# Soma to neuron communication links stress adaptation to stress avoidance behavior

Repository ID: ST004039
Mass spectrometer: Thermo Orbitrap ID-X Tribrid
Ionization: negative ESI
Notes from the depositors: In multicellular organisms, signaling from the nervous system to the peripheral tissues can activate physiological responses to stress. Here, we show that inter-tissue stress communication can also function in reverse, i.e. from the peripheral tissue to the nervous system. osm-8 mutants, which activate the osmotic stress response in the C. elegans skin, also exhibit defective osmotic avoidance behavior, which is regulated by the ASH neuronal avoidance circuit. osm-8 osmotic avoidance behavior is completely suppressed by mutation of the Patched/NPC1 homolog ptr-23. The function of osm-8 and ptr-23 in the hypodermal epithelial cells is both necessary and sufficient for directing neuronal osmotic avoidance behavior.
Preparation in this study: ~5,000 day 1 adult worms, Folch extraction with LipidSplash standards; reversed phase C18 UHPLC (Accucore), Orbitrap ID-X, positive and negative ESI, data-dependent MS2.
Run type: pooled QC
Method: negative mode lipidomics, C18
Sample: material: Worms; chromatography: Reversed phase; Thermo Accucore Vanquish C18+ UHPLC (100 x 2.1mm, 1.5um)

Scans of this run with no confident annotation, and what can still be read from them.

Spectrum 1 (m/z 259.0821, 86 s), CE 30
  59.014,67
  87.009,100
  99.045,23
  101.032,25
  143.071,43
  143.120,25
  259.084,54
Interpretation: Candidate ion formulas, none certain: C11H15O7-, score 0.95. Top candidate: [M-H]- of C11H16O7. If C11H15O7-: fragments: 143.071 C7H11O3-, 99.045 C5H7O2-, 87.009 C3H3O3-, 59.014 C2H3O2-. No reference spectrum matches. The spectrum may be mixed.

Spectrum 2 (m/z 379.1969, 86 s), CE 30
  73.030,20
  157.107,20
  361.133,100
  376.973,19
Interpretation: Ion formula probably C17H31O9-. Another ion of the same compound would help confirm this. Much of the strong signal is not assigned to this ion. The spectrum may be mixed.

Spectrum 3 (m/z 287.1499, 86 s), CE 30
  59.014,100 (C2H3O2-)
  59.966,12
  93.888,13
  115.948,14
  227.973,17
  253.182,17
Interpretation: The ion is C14H23O6-. This scan alone may not settle the call. Confidence 0.97. The spectrum may be mixed.

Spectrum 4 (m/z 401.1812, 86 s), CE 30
  54.971,24
  59.014,100 (C2H3O2-)
  117.851,23
  333.809,22
Interpretation: Ion formula probably C19H29O9-. Confidence 0.87. The spectrum may be mixed.

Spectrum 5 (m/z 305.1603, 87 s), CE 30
  59.014,100 (C2H3O2-)
  113.061,24 (C6H9O2-)
  141.017,50
  301.930,19
Interpretation: Ion formula probably C14H25O7-. This scan alone may not settle the call. Confidence 0.83. The spectrum may be mixed.

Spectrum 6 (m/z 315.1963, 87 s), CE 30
  59.014,100 (C2H3O2-)
  71.050,21 (C4H7O-)
  87.009,26 (C3H3O3-)
  91.022,19
  93.960,13
Interpretation: The ion is C20H27O3-. This scan alone may not settle the call. Confidence 0.95. The spectrum may be mixed.

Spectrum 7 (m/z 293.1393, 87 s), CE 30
  59.014,80 (C2H3O2-)
  163.004,4
  191.071,5 (C11H11O3-)
  193.160,5 (C13H21O-)
  217.072,3
  233.103,68
  234.104,2
  237.077,3
  249.184,3
  293.140,100 (C16H21O5- (precursor))
Interpretation: Likely formula C16H22O5 ([M-H]-, ion C16H21O5-). Confidence 0.87. The spectrum may be mixed.

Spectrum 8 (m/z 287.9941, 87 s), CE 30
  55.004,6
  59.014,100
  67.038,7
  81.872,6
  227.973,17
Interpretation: Mass differences fit C2H4O2 to 227.973. No formula scored well. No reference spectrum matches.

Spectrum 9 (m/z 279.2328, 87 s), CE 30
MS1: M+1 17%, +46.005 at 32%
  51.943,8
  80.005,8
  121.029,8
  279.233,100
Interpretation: The ion is C18H31O2-. Another ion of the same compound would help confirm this.

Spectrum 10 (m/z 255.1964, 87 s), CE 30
  87.008,13 (C3H3O3-)
  96.022,7 (C5H4O2-•)
  255.197,100 (C15H27O3- (precursor))
Interpretation: Ion formula probably C15H27O3-. This scan alone may not settle the call. Confidence 0.88. The spectrum may be mixed.

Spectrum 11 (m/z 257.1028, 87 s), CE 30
  87.008,87 (C3H3O3-)
  137.062,65 (C8H9O2-)
  155.071,53 (C8H11O3-)
  205.258,58
  257.104,100 (C12H17O6- (precursor))
Interpretation: Ion formula probably C12H17O6-. Confidence 0.87. The spectrum may be mixed.

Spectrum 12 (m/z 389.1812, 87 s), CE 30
  59.014,100 (C2H3O2-)
  64.097,17
  94.117,16
  363.805,17
Interpretation: Ion formula probably C18H29O9-. Confidence 0.85. The spectrum may be mixed.

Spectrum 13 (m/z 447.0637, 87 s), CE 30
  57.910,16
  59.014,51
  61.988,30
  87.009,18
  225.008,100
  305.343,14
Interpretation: No formula scored well. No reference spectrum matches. The spectrum may be mixed.

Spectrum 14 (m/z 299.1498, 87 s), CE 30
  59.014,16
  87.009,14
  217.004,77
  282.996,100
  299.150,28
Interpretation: Ion formula probably C15H23O6-. Another ion of the same compound would help confirm this. The spectrum may be mixed.

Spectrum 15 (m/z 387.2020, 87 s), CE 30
  59.014,100 (C2H3O2-)
  92.126,27
  141.017,34
  143.072,26 (C7H11O3-)
  387.205,66 (C19H31O8- (precursor))
Interpretation: Ion formula probably C19H31O8-. Confidence 0.90. The spectrum may be mixed.

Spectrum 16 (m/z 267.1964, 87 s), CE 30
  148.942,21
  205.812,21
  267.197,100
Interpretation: Ion formula probably C16H27O3-. Another ion of the same compound would help confirm this. The spectrum may be mixed.

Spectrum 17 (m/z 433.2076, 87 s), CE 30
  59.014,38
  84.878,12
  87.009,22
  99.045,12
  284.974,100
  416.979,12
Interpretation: Ion formula probably C20H33O10-. This scan alone may not settle the call. Much of the strong signal is not assigned to this ion. The spectrum may be mixed.

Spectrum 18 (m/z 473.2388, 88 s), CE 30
  59.014,100 (C2H3O2-)
  87.009,6 (C3H3O3-)
  175.149,2
  252.769,2
  440.151,2
Interpretation: Ion formula probably C23H37O10-. Another ion of the same compound would help confirm this. Confidence 0.74. The spectrum may be mixed.

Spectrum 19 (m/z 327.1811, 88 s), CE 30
  54.013,42
  59.014,100 (C2H3O2-)
  87.008,47 (C3H3O3-)
Interpretation: Ion formula probably C17H27O6-. Confidence 0.90. The spectrum may be mixed.

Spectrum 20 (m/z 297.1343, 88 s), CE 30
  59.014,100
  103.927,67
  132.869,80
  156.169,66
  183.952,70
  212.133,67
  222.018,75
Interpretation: Ion formula probably C15H21O6-. This scan alone may not settle the call. The spectrum may be mixed.

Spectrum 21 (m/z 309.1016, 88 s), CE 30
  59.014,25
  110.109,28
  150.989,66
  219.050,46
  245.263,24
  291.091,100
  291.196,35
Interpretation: Mass differences fit H2O to 291.091. No formula scored well. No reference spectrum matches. The spectrum may be mixed.

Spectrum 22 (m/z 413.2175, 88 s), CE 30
  59.014,100 (C2H3O2-)
  83.986,25 (C3O3-•)
  87.009,41 (C3H3O3-)
  111.930,29
  151.074,28
Interpretation: Ion formula probably C21H33O8-. Confidence 0.77. The spectrum may be mixed.
